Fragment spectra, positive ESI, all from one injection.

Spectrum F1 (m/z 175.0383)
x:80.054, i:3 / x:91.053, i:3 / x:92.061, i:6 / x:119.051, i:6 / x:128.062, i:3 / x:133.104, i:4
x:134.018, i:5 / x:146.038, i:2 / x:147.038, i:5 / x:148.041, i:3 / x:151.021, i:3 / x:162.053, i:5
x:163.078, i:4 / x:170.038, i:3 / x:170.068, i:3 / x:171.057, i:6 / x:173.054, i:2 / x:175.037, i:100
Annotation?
Composition C10H7O3+; not identified further. A better scan would help confirm this. Elutes at 8.2 min.

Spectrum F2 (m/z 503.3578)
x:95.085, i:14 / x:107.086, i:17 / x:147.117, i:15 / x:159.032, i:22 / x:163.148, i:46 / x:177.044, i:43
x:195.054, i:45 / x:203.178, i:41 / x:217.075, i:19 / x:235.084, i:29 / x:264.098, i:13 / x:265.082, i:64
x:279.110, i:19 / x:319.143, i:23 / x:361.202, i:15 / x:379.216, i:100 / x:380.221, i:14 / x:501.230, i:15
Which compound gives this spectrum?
Small ions: 163.148 C12H19+, 107.086 C8H11+, 95.085 C7H11+. Elutes at 8.1 min.

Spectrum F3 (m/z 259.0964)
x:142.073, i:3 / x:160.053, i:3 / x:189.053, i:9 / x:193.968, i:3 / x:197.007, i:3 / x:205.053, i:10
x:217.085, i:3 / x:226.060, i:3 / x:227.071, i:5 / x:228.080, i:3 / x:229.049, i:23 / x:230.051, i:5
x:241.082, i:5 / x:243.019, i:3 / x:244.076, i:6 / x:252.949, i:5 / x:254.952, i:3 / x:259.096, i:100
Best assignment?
Composition C15H15O4+; not identified further. Elutes at 8.2 min.

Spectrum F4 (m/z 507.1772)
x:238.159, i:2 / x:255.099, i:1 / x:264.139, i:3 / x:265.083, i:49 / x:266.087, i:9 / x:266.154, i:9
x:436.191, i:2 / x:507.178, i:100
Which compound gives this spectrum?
Ion formula probably C30H28NaO6+. Elutes at 7.7 min.

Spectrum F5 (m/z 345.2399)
x:81.031, i:47, ann:C3H6NaO+ / x:81.069, i:6, ann:C6H9+ / x:107.085, i:6, ann:C8H11+ / x:119.082, i:5 / x:125.057, i:54, ann:C5H10NaO2+ / x:143.068, i:5, ann:C5H12NaO3+
x:147.120, i:5 / x:163.144, i:8 / x:183.097, i:6, ann:C8H16NaO3+ / x:195.055, i:5 / x:203.177, i:7 / x:243.128, i:5
x:243.172, i:61 / x:244.175, i:10 / x:261.184, i:10, ann:C17H25O2+ / x:302.152, i:5 / x:327.156, i:11 / x:345.240, i:100, ann:precursor
Identity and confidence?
Likely formula C20H34O3 ([M+Na]+, ion C20H34NaO3+). Elutes at 8.0 min.
Chance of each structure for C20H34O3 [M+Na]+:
- CC(C)CC(=O)OC1CC2(C)OC(C)(C)C1CC1C(C)CCC12, p=11%
- CC1=CCC2(C)CCC(O)(C(C)C)C2C(OC(=O)CC(C)C)C1, p=5%
- CCC(C)C(=O)OC(C)(C)C12CC3CC(C1)C(C(C)(C)O)(C3)C2, p=4%
- none of these, p=80%

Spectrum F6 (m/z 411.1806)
x:146.058, i:5 / x:161.132, i:7, ann:C12H17+ / x:195.055, i:4 / x:239.074, i:4 / x:251.074, i:5 / x:255.063, i:8, ann:C15H11O4+
x:267.058, i:4 / x:269.081, i:5, ann:C16H13O4+ / x:279.069, i:5 / x:309.113, i:100, ann:C19H17O4+ / x:310.114, i:19 / x:327.070, i:5
x:327.121, i:40, ann:C19H19O5+ / x:328.131, i:6 / x:345.184, i:4 / x:405.119, i:7 / x:405.161, i:4 / x:411.180, i:34, ann:precursor
What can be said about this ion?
Ion formula probably C24H27O6+. Elutes at 7.9 min.
Chance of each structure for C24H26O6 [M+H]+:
- egonol-2'''-methyl butanoate, CCC(C)C(=O)OCCCc1cc(OC)c2oc(-c3ccc4c(c3)OCO4)cc2c1, p=7%
- CCC(C)C(=O)OCCCc1cc(OC)c2c(c1)C1OC21c1ccc2c(c1)OCO2, p=5%
- COc1cc(CCCOC2CCCCO2)cc2cc(-c3ccc4c(c3)OCO4)oc12, p=4%
- none of these, p=84%

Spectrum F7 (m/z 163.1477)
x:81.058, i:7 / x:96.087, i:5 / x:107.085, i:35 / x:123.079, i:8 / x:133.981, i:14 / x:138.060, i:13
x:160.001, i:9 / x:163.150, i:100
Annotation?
Losses from the precursor: C4H8 to 107.085. Small ions: 107.085 C8H11+. Elutes at 8.2 min.

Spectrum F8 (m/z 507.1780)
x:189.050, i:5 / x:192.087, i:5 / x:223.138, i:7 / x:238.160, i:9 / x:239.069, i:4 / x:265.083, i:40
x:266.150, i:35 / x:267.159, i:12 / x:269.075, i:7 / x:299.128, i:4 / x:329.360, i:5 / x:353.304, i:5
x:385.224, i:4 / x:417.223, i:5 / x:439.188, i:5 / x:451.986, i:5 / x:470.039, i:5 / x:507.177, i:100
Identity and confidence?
Ion formula probably C30H28NaO6+. A better scan would help confirm this. Elutes at 7.9 min.

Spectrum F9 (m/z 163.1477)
x:77.036, i:2 / x:79.052, i:2 / x:81.068, i:19 / x:93.071, i:5 / x:95.085, i:6, ann:C7H11+ / x:107.056, i:3
x:107.084, i:55, ann:C8H11+ / x:108.088, i:2 / x:121.102, i:8 / x:122.094, i:2 / x:135.091, i:2 / x:135.112, i:2
x:141.033, i:2 / x:144.857, i:2 / x:152.032, i:2 / x:163.148, i:100, ann:precursor
Annotation?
Ion formula probably C12H19+. A better scan would help confirm this. Elutes at 7.9 min.

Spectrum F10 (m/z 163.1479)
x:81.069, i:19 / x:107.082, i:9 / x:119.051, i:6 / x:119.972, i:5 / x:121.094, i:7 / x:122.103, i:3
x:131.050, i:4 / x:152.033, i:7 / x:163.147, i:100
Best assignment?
Ion formula probably C12H19+. Elutes at 8.2 min.

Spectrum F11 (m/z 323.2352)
x:98.983, i:100, ann:H4O4P+ / x:113.132, i:14, ann:C8H17+ / x:116.994, i:8 / x:168.045, i:4 / x:262.076, i:13 / x:271.081, i:40
x:272.083, i:4 / x:280.085, i:23 / x:281.079, i:3
What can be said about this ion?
[M+H]+ of C16H35O4P; best candidate, uncertain: Bis(2-ethylhexyl) phosphate, CCCCC(CC)COP(=O)(O)OCC(CC)CCCC. Elutes at 7.7 min.
Chance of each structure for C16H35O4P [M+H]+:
- Bis(2-ethylhexyl) phosphate, CCCCC(CC)COP(=O)(O)OCC(CC)CCCC, p=59%
- none of these, p=41%

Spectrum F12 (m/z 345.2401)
x:81.030, i:44, ann:C3H6NaO+ / x:81.069, i:11, ann:C6H9+ / x:95.087, i:6 / x:107.084, i:11 / x:125.057, i:55, ann:C5H10NaO2+ / x:126.058, i:5
x:133.102, i:5 / x:143.068, i:7, ann:C5H12NaO3+ / x:147.116, i:11, ann:C11H15+ / x:163.148, i:13, ann:C12H19+ / x:183.100, i:5 / x:203.179, i:7, ann:C15H23+
x:243.172, i:100 / x:244.174, i:14 / x:261.181, i:9 / x:262.187, i:5 / x:327.160, i:10 / x:345.240, i:93, ann:precursor
What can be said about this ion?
Likely formula C20H34O3 ([M+Na]+, ion C20H34NaO3+). Elutes at 8.0 min.
Chance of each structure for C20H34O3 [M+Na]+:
- CC(C)CC(=O)OC1CC2(C)OC(C)(C)C1CC1C(C)CCC12, p=11%
- CC1=CCC2(C)CCC(O)(C(C)C)C2C(OC(=O)CC(C)C)C1, p=5%
- CCC(C)C(=O)OC(C)(C)C12CC3CC(C1)C(C(C)(C)O)(C3)C2, p=4%
- none of these, p=80%

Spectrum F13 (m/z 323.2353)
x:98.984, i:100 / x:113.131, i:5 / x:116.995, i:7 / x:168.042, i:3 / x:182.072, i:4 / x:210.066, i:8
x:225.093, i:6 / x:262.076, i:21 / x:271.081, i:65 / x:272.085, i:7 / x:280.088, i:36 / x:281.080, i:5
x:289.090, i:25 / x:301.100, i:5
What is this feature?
[M+H]+ of C16H35O4P; best candidate, uncertain: Bis(2-ethylhexyl) phosphate, CCCCC(CC)COP(=O)(O)OCC(CC)CCCC. Much of the strong signal is not assigned to this ion. Elutes at 7.8 min.

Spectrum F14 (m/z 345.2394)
x:81.030, i:50, ann:C3H6NaO+ / x:81.069, i:5, ann:C6H9+ / x:109.099, i:5 / x:125.056, i:80, ann:C5H10NaO2+ / x:133.096, i:3 / x:143.067, i:14, ann:C5H12NaO3+
x:163.148, i:9, ann:C12H19+ / x:183.100, i:6 / x:203.179, i:6, ann:C15H23+ / x:243.172, i:99 / x:244.174, i:6 / x:261.182, i:8
x:284.201, i:3 / x:345.240, i:100, ann:precursor
What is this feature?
Likely formula C20H34O3 ([M+Na]+, ion C20H34NaO3+). Elutes at 7.9 min.
Chance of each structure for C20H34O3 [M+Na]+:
- CC(C)CC(=O)OC1CC2(C)OC(C)(C)C1CC1C(C)CCC12, p=11%
- CC1=CCC2(C)CCC(O)(C(C)C)C2C(OC(=O)CC(C)C)C1, p=5%
- CCC(C)C(=O)OC(C)(C)C12CC3CC(C1)C(C(C)(C)O)(C3)C2, p=4%
- none of these, p=80%

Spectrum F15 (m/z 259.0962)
x:152.953, i:4 / x:161.058, i:4, ann:C10H9O2+ / x:174.899, i:4 / x:189.105, i:4 / x:201.054, i:9, ann:C12H9O3+ / x:205.049, i:12, ann:C11H9O4+
x:213.057, i:5 / x:217.050, i:12, ann:C12H9O4+ / x:223.964, i:3 / x:229.049, i:35, ann:C13H9O4+ / x:230.054, i:3 / x:231.104, i:3
x:232.101, i:3 / x:233.955, i:3 / x:241.078, i:5 / x:244.076, i:12 / x:252.950, i:5 / x:259.097, i:100, ann:precursor
Which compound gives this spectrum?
Likely formula C15H14O4 ([M+H]+, ion C15H15O4+). Elutes at 8.2 min.
Chance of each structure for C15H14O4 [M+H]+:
- Ptaeroxylin, CC1=CCc2c(cc3oc(C)cc(=O)c3c2O)OC1, p=18%
- none of these, p=82%

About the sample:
Sample origin: Citrus sinensis
Mass spectrometer: maXis 4G
Preparation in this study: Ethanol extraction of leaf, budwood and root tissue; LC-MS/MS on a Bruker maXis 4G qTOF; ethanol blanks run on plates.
This injection: material: Roots; setting: orchard grove; strain: Ruby Red scion; disease rating: 2.5; genotype: rootstock 897 (Cleo x Flying Dragon Trifoliate); extract: ethanol
Project: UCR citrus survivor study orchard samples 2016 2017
